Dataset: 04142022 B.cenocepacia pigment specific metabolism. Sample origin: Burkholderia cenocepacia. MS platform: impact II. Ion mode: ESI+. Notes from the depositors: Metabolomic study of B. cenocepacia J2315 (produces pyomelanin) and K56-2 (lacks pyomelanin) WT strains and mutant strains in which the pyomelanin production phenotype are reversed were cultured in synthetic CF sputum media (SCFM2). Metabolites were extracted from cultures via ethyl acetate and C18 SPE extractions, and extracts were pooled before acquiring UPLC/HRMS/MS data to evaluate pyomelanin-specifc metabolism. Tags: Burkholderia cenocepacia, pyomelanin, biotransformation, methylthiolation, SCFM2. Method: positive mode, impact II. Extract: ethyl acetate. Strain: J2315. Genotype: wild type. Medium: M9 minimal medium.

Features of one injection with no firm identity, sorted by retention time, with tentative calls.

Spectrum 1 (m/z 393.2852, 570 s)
376.2590 (100, C21H34N3O3+ loss of NH3), 377.2625 (25), 302.1862 (16, C19H26O3+•), 292.2015 (14, C16H26N3O2+ loss of C5H11NO), 209.1277 (8, C11H17N2O2+ loss of C10H20N2O), 293.1861 (7, C16H25N2O3+ loss of C5H12N2), 303.1893 (4), 218.1275 (3), 275.1750 (2)
What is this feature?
Tentatively CC(C)(C)C(=O)Nc1cc(NC(=O)C(C)(C)C)cc(NC(=O)C(C)(C)C)c1 (C21H33N3O3, [M+NH4]+). Likely class: Benzene and substituted derivatives. Estimated probability 0.67.
Candidates for C21H33N3O3 [M+NH4]+, with the chance of each: CC(C)(C)C(=O)Nc1cc(NC(=O)C(C)(C)C)cc(NC(=O)C(C)(C)C)c1 (0.67); N-[3,5-bis(2-methylbutanoylamino)phenyl]-2-methylbutanamide, CCC(C)C(=O)Nc1cc(NC(=O)C(C)CC)cc(NC(=O)C(C)CC)c1 (0.05); not listed (0.28)

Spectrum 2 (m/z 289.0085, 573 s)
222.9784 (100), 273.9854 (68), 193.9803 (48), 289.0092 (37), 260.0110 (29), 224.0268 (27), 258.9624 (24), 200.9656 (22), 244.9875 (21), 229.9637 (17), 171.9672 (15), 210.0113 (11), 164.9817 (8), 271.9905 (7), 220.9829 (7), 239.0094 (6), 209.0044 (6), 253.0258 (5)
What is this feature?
Likely inorganic or metal-containing ion. Estimated probability 0.80.

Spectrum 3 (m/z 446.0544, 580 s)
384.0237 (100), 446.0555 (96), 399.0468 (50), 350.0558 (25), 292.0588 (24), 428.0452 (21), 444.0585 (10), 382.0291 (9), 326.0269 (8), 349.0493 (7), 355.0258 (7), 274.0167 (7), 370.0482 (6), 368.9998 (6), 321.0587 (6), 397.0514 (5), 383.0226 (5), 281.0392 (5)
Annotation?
Neutral losses: H2O to 428.0452. Ranked ion formulas (unconfirmed): C20H18NO7P2+, score 0.28.

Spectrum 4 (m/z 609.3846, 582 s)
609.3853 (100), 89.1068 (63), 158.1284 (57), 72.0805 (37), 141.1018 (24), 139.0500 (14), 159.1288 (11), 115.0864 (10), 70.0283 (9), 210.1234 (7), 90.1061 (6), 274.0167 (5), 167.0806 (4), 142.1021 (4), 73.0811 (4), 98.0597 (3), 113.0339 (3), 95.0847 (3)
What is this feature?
By mass alone: 115.0864 C5H11N2O+, 89.1068 C4H13N2+, 72.0805 C4H10N+, 70.0283 C3H4NO+.

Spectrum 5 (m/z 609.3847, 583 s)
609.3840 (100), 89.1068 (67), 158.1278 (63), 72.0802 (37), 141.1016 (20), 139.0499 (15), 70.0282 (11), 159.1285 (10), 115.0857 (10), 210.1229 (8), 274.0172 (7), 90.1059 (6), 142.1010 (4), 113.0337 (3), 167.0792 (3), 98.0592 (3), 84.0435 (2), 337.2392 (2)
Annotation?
By mass alone: 158.1278 C7H16N3O+, 115.0857 C5H11N2O+, 113.0337 C4H5N2O2+, 89.1068 C4H13N2+, 72.0802 C4H10N+, 70.0282 C3H4NO+.

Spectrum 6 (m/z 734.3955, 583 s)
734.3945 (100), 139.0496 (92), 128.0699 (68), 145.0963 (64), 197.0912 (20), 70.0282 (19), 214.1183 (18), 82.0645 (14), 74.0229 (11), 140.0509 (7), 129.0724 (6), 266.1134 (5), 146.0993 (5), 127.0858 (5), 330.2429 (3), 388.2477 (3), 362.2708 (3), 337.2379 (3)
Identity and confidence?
By mass alone: 145.0963 C6H13N2O2+, 139.0496 C6H7N2O2+, 82.0645 C5H8N+, 74.0229 C2H4NO2+, 70.0282 C3H4NO+.

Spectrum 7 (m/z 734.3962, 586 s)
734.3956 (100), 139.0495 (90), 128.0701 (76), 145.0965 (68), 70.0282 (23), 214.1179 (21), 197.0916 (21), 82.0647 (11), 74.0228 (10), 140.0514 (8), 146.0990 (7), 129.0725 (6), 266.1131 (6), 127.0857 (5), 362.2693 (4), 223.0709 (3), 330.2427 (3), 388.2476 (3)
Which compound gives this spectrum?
By mass alone: 145.0965 C6H13N2O2+, 139.0495 C6H7N2O2+, 82.0647 C5H8N+, 74.0228 C2H4NO2+, 70.0282 C3H4NO+.

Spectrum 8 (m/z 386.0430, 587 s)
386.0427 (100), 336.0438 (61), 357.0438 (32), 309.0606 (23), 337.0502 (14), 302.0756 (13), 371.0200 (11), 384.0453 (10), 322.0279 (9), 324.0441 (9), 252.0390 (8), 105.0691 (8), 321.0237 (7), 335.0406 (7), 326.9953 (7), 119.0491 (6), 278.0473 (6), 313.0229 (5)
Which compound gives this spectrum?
Likely iron adduct ion: FeC18H18O6+. Estimated probability 0.77.

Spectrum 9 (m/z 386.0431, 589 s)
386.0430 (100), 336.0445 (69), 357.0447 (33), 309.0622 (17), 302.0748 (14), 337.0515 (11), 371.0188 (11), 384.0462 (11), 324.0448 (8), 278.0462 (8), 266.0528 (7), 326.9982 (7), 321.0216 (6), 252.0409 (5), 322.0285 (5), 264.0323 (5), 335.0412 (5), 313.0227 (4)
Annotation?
Likely iron adduct ion: FeC18H18O6+. Estimated probability 0.77.

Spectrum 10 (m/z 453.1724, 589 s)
453.1724 (100, precursor), 281.0995 (22), 195.0627 (17, C8H12NaO4+), 367.1361 (7), 282.1018 (3), 240.0125 (2), 211.0141 (1)
What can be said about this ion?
Tentatively CC1CC(=O)OC(C)CC(=O)OC(C)CC(=O)OC(C)CC(=O)OC(C)CC(=O)O1 (C20H30O10, [M+Na]+). Likely class: Carboxylic acids and derivatives. Estimated probability 0.51.
Candidates for C20H30O10 [M+Na]+, with the chance of each: CC1CC(=O)OC(C)CC(=O)OC(C)CC(=O)OC(C)CC(=O)OC(C)CC(=O)O1 (0.51); CCC1OC(=O)C(CC)OC(=O)C(CC)OC(=O)C(CC)OC(=O)C(CC)OC1=O (0.04); not listed (0.45)

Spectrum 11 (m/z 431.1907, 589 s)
155.0694 (100, C8H11O3+), 69.0331 (54, C4H5O+), 241.1065 (18, C12H17O5+ loss of C8H14O5), 156.0733 (10), 173.0809 (10, C8H13O4+), 87.0439 (10, C4H7O2+), 259.1175 (10, C12H19O6+ loss of C8H12O4), 345.1537 (8, C16H25O8+ loss of C4H6O2), 399.0480 (5), 431.1945 (4, precursor), 327.1418 (3)
Which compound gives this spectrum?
Tentatively CC1CC(=O)OC(C)CC(=O)OC(C)CC(=O)OC(C)CC(=O)OC(C)CC(=O)O1 (C20H30O10, [M+H]+). Likely class: Carboxylic acids and derivatives. Estimated probability 0.56.
Candidates for C20H30O10 [M+H]+, with the chance of each: CC1CC(=O)OC(C)CC(=O)OC(C)CC(=O)OC(C)CC(=O)OC(C)CC(=O)O1 (0.56); not listed (0.44)

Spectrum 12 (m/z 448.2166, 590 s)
155.0700 (100, C8H11O3+), 69.0332 (69, C4H5O+), 241.1068 (37, C12H17O5+), 431.1910 (35, C20H31O10+ loss of NH3), 259.1182 (16, C12H19O6+ loss of C8H15NO4), 448.2173 (16, precursor), 345.1541 (15, C16H25O8+ loss of C4H9NO2), 87.0438 (14, C4H7O2+), 173.0806 (13, C8H13O4+), 432.1946 (9), 327.1440 (9, C16H23O7+ loss of C4H11NO3), 156.0736 (8), 384.0250 (5), 242.1092 (5), 70.0364 (4), 346.1583 (4)
What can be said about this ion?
Tentatively CC1CC(=O)OC(C)CC(=O)OC(C)CC(=O)OC(C)CC(=O)OC(C)CC(=O)O1 (C20H30O10, [M+NH4]+). Likely class: Carboxylic acids and derivatives. Estimated probability 0.52.
Candidates for C20H30O10 [M+NH4]+, with the chance of each: CC1CC(=O)OC(C)CC(=O)OC(C)CC(=O)OC(C)CC(=O)OC(C)CC(=O)O1 (0.52); not listed (0.48)

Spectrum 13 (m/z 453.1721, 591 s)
453.1727 (100, precursor), 281.0990 (38, C12H18NaO6+ loss of C8H12O4), 195.0625 (26, C8H12NaO4+), 367.1368 (10), 282.1035 (5), 196.0661 (2), 368.1374 (1), 109.0251 (1)
Identity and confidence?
Tentatively CC1CC(=O)OC(C)CC(=O)OC(C)CC(=O)OC(C)CC(=O)OC(C)CC(=O)O1 (C20H30O10, [M+Na]+). Likely class: Carboxylic acids and derivatives. Estimated probability 0.51.
Candidates for C20H30O10 [M+Na]+, with the chance of each: CC1CC(=O)OC(C)CC(=O)OC(C)CC(=O)OC(C)CC(=O)OC(C)CC(=O)O1 (0.51); CCC1OC(=O)C(CC)OC(=O)C(CC)OC(=O)C(CC)OC(=O)C(CC)OC1=O (0.04); not listed (0.45)

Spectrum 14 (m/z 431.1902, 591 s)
155.0697 (100, C8H11O3+), 69.0332 (52, C4H5O+), 241.1063 (20, C12H17O5+ loss of C8H14O5), 173.0802 (11, C8H13O4+), 259.1172 (10, C12H19O6+ loss of C8H12O4), 156.0731 (9), 87.0438 (9, C4H7O2+), 345.1536 (6, C16H25O8+ loss of C4H6O2), 133.0648 (3), 242.1115 (2), 70.0360 (2), 327.1445 (2), 431.1899 (2, precursor)
What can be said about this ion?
Tentatively CC1CC(=O)OC(C)CC(=O)OC(C)CC(=O)OC(C)CC(=O)OC(C)CC(=O)O1 (C20H30O10, [M+H]+). Likely class: Carboxylic acids and derivatives. Estimated probability 0.56.
Candidates for C20H30O10 [M+H]+, with the chance of each: CC1CC(=O)OC(C)CC(=O)OC(C)CC(=O)OC(C)CC(=O)OC(C)CC(=O)O1 (0.56); not listed (0.44)

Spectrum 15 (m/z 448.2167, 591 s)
155.0697 (100, C8H11O3+), 69.0329 (65, C4H5O+), 241.1067 (37, C12H17O5+), 431.1913 (31, C20H31O10+ loss of NH3), 259.1180 (18, C12H19O6+ loss of C8H15NO4), 345.1545 (17, C16H25O8+ loss of C4H9NO2), 448.2171 (15, precursor), 87.0440 (12, C4H7O2+), 173.0797 (10, C8H13O4+), 327.1436 (10, C16H23O7+ loss of C4H11NO3), 156.0737 (9), 432.1938 (8), 242.1104 (5), 70.0367 (5), 384.0214 (3), 346.1573 (3)
What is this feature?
Tentatively CC1CC(=O)OC(C)CC(=O)OC(C)CC(=O)OC(C)CC(=O)OC(C)CC(=O)O1 (C20H30O10, [M+NH4]+). Likely class: Carboxylic acids and derivatives. Estimated probability 0.52.
Candidates for C20H30O10 [M+NH4]+, with the chance of each: CC1CC(=O)OC(C)CC(=O)OC(C)CC(=O)OC(C)CC(=O)OC(C)CC(=O)O1 (0.52); not listed (0.48)

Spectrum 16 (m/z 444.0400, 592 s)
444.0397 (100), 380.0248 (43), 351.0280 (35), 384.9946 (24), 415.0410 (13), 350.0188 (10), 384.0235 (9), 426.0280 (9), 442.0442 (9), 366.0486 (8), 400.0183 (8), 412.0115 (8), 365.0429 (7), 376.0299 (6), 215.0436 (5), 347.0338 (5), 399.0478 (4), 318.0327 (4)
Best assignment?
Neutral losses: H2O to 426.0280, CH2O2 + H2O to 380.0248. Ranked ion formulas (unconfirmed): C20H9F3N3O6+, score 0.20.

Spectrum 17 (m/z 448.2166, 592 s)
69.0330 (100, C4H5O+), 155.0696 (95, C8H11O3+), 241.1064 (38, C12H17O5+), 431.1900 (35, C20H31O10+ loss of NH3), 259.1169 (17, C12H19O6+ loss of C8H15NO4), 87.0434 (17, C4H7O2+), 345.1533 (16, C16H25O8+ loss of C4H9NO2), 173.0809 (14, C8H13O4+), 448.2176 (12, precursor), 327.1430 (11, C16H23O7+ loss of C4H11NO3), 156.0727 (8), 242.1091 (7), 432.1935 (6), 70.0371 (5), 346.1591 (3), 328.1440 (2)
Best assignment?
Tentatively CC1CC(=O)OC(C)CC(=O)OC(C)CC(=O)OC(C)CC(=O)OC(C)CC(=O)O1 (C20H30O10, [M+NH4]+). Likely class: Carboxylic acids and derivatives. Estimated probability 0.52.
Candidates for C20H30O10 [M+NH4]+, with the chance of each: CC1CC(=O)OC(C)CC(=O)OC(C)CC(=O)OC(C)CC(=O)OC(C)CC(=O)O1 (0.52); not listed (0.48)

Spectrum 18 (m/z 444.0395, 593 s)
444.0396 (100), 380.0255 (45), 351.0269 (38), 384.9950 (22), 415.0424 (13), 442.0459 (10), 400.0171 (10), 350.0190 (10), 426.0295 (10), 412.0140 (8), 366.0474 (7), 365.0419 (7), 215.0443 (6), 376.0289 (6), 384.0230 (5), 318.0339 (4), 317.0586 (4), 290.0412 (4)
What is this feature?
Neutral losses: H2O to 426.0295, CH4O to 412.0140.

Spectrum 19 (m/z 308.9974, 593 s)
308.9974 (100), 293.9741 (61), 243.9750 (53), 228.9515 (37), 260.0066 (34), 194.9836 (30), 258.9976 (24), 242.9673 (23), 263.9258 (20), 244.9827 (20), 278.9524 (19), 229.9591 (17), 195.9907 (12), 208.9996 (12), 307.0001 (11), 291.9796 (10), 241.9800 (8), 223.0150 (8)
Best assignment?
Likely inorganic or metal-containing ion. Estimated probability 0.80.

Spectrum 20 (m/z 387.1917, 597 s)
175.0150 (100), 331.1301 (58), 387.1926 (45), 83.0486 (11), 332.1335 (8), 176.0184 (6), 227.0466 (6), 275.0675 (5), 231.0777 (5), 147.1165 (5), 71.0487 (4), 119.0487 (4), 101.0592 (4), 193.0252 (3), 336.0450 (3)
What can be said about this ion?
Best ion formula, uncertain: C21H27N2O5+. A better scan would help confirm this.

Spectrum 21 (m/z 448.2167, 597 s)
155.0696 (100, C8H11O3+), 69.0332 (76, C4H5O+), 431.1915 (35, C20H31O10+ loss of NH3), 241.1064 (34, C12H17O5+), 259.1178 (22, C12H19O6+ loss of C8H15NO4), 387.1931 (22), 448.2168 (15, precursor), 345.1540 (15, C16H25O8+ loss of C4H9NO2), 175.0139 (14), 173.0822 (11, C11H11NO+•), 331.1303 (10), 327.1443 (10, C16H23O7+ loss of C4H11NO3), 432.1956 (9), 87.0437 (8, C4H7O2+), 156.0731 (5)
What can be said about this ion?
Tentatively CC1CC(=O)OC(C)CC(=O)OC(C)CC(=O)OC(C)CC(=O)OC(C)CC(=O)O1 (C20H30O10, [M+NH4]+). Likely class: Carboxylic acids and derivatives. Estimated probability 0.51.
Candidates for C20H30O10 [M+NH4]+, with the chance of each: CC1CC(=O)OC(C)CC(=O)OC(C)CC(=O)OC(C)CC(=O)OC(C)CC(=O)O1 (0.51); not listed (0.49)

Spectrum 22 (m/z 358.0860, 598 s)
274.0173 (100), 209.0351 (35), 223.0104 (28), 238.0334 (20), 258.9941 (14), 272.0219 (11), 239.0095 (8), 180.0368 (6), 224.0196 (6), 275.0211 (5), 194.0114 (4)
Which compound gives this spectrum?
Ranked ion formulas (unconfirmed): C13H16N3O9+, score 0.10.

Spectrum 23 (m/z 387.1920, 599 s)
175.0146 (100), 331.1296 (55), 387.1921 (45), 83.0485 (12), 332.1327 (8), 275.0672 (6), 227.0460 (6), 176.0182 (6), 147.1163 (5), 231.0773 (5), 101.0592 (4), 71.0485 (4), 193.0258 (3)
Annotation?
Best ion formula, uncertain: C21H27N2O5+. A better scan would help confirm this.

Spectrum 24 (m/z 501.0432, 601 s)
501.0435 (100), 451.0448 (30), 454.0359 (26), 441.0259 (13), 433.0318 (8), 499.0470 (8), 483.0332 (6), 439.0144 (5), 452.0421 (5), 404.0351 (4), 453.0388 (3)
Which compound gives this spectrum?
Neutral losses: H2O to 483.0332, CH4S to 453.0388. Ranked ion formulas (unconfirmed): C16H16F3N2O11S+, score 0.08.

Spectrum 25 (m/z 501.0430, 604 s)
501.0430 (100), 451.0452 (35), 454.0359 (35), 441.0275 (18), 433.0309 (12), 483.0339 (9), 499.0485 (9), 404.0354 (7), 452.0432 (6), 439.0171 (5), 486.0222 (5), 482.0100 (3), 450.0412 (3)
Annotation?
Neutral losses: H2O to 483.0339.
